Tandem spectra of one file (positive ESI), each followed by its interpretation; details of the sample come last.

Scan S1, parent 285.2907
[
83.0858 -> 3
86.0967 -> 2
95.0857 -> 3
107.0856 -> 4
109.1014 -> 3
121.1013 -> 2
123.0442 -> 2
149.0964 -> 2
167.1069 -> 13
183.1747 -> 3
240.2326 -> 100 "C15H30NO+ (C2H7N lost)"
253.1436 -> 4
285.2885 -> 50 "C17H37N2O+ (precursor)"
]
Likely N-[3-(Dimethylamino)propyl]dodecanamide, CCCCCCCCCCCC(=O)NCCCN(C)C or a close isomer (C17H36N2O, [M+H]+). RT = 523 s.
Ranked candidates for C17H36N2O [M+H]+: N-[3-(Dimethylamino)propyl]dodecanamide, CCCCCCCCCCCC(=O)NCCCN(C)C, p=0.74 | other, p=0.26

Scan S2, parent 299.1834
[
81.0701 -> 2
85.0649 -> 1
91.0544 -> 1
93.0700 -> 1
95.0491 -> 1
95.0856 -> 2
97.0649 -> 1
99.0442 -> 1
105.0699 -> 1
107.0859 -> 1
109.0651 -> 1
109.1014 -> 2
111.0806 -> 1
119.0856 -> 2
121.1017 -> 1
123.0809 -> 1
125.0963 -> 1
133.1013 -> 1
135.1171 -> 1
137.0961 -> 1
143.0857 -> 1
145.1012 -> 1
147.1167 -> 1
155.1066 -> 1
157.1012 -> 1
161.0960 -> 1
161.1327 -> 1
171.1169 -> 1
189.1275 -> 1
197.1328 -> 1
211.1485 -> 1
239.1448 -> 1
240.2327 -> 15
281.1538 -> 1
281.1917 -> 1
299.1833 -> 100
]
The ion is C14H28NaO5+. Another ion of the same compound would help confirm this. RT = 520 s

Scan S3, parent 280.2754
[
83.0858 -> 4 "C6H11+"
99.0918 -> 4 "C5H11N2+"
125.1075 -> 23 "C7H13N2+"
207.1858 -> 5 "C13H23N2+ (C4H11N lost)"
239.1461 -> 1
280.2745 -> 100 "C17H34N3+ (precursor)"
]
Best ion formula, uncertain: C17H34N3+. RT = 523 s

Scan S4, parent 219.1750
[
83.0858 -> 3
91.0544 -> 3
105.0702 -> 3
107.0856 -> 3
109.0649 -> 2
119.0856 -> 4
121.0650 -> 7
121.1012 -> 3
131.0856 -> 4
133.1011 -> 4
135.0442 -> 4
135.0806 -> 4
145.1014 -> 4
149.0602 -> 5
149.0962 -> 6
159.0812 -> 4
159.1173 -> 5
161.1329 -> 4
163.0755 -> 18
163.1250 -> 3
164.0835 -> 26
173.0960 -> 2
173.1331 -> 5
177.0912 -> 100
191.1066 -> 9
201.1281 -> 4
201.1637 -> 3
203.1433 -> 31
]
The ion is C15H23O+. RT = 522 s

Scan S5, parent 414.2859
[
81.0702 -> 10 "C6H9+"
85.0652 -> 5 "C5H9O+"
91.0546 -> 6 "C7H7+"
93.0699 -> 11 "C7H9+"
95.0857 -> 10 "C7H11+"
99.0445 -> 5 "C5H7O2+"
101.0600 -> 6 "C5H9O2+"
105.0700 -> 5 "C8H9+"
107.0858 -> 9 "C8H11+"
109.0650 -> 8 "C7H9O+"
109.1016 -> 9 "C8H13+"
111.0806 -> 6 "C7H11O+"
119.0859 -> 6 "C9H11+"
121.0648 -> 8 "C8H9O+"
121.1016 -> 6 "C9H13+"
123.0807 -> 8 "C8H11O+"
125.0963 -> 8 "C8H13O+"
133.1009 -> 11 "C10H13+"
137.0599 -> 47 "C8H9O2+"
145.1015 -> 9 "C11H13+"
147.1170 -> 6 "C11H15+"
149.0966 -> 6 "C10H13O+"
153.0916 -> 7 "C9H13O2+"
159.0656 -> 15 "C7H11O4+"
167.1073 -> 6 "C10H15O2+"
175.1119 -> 5 "C12H15O+"
179.0705 -> 100 "C10H11O3+"
183.1017 -> 6 "C10H15O3+"
191.1073 -> 5 "C12H15O2+"
207.1023 -> 14 "C12H15O3+"
221.0812 -> 17 "C12H13O4+"
311.2772 -> 7
337.1286 -> 54
347.1859 -> 5
361.2383 -> 7 "C22H33O4+ (2 H2O + NH3 lost)"
414.2866 -> 8 "C22H40NO6+ (precursor)"
]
Likely formula C22H36O6 ([M+NH4]+, ion C22H40NO6+). A better scan would help confirm this. RT = 531 s.
Ranked candidates for C22H36O6 [M+NH4]+: CCOCCOCCOCCOC(=O)CCc1cc(C)c(O)c(C(C)(C)C)c1 (in silico), p=0.12 | other, p=0.88

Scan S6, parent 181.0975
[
93.0574 -> 4
105.0700 -> 11 "C8H9+ (CH4N2O2 lost)"
108.0808 -> 11 "C7H10N+ (C2H3NO2 lost)"
121.0761 -> 2
133.0761 -> 22 "C8H9N2+ (CH4O2 lost)"
134.0839 -> 5
135.0917 -> 3
147.0917 -> 100
148.0631 -> 2
163.0867 -> 73 "C9H11N2O+ (H2O lost)"
181.0973 -> 22 "C9H13N2O2+ (precursor)"
]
The ion is C9H13N2O2+. Likely class: Benzene and substituted derivatives. RT = 532 s

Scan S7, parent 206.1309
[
79.0545 -> 5 "C6H7+"
81.0701 -> 11 "C6H9+"
83.0494 -> 4 "C5H7O+"
83.0857 -> 15 "C6H11+"
84.0807 -> 1
85.1013 -> 1
86.0602 -> 9 "C4H8NO+"
86.0966 -> 2
88.0758 -> 3 "C4H10NO+"
93.0700 -> 14 "C7H9+"
95.0856 -> 13 "C7H11+"
97.0649 -> 20 "C6H9O+"
100.0758 -> 19 "C5H10NO+"
102.0914 -> 1
107.0856 -> 18 "C8H11+ (C2H10ClNO lost)"
109.1013 -> 8 "C8H13+ (C2H8ClNO lost)"
111.0805 -> 10 "C7H11O+ (C3H10ClN lost)"
111.1169 -> 19 "C8H15+ (C2H6ClNO lost)"
114.0914 -> 14 "C6H12NO+ (C4H9Cl lost)"
119.0492 -> 2
122.0601 -> 4
125.1326 -> 1
128.1070 -> 3 "C7H14NO+ (C3H7Cl lost)"
128.1434 -> 5 "C8H18N+ (C2H3ClO lost)"
133.0648 -> 4
135.1169 -> 43
152.1437 -> 1
153.1275 -> 31
164.1067 -> 2
170.1541 -> 15 "C10H20NO+ (HCl lost)"
188.1161 -> 1
206.1310 -> 100 "C10H21ClNO+ (precursor)"
]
Best ion formula, uncertain: C10H21ClNO+. RT = 515 s

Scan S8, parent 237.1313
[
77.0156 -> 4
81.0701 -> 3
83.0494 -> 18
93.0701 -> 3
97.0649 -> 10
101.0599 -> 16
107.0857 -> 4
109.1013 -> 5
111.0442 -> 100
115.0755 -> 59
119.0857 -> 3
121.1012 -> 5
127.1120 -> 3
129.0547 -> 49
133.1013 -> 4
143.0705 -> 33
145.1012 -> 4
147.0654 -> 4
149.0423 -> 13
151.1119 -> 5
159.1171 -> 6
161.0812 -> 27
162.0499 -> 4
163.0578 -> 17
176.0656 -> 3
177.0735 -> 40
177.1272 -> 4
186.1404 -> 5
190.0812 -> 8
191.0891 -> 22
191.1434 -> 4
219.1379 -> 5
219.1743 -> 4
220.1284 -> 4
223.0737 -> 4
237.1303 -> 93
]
The ion is C14H21OS+. A better scan would help confirm this. Much of the strong signal is not assigned to this ion. RT = 524 s

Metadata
Source given for the study: environmental samples
Acquired on: Q Exactive
Preparation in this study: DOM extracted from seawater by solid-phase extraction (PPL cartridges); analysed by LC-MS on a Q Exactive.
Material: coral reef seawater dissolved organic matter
Extract: solid-phase extraction (PPL)
Method: Q Exactive LC-MS
Setting: coral reef
Title: DOM - Curacao Coral Reef
Tags: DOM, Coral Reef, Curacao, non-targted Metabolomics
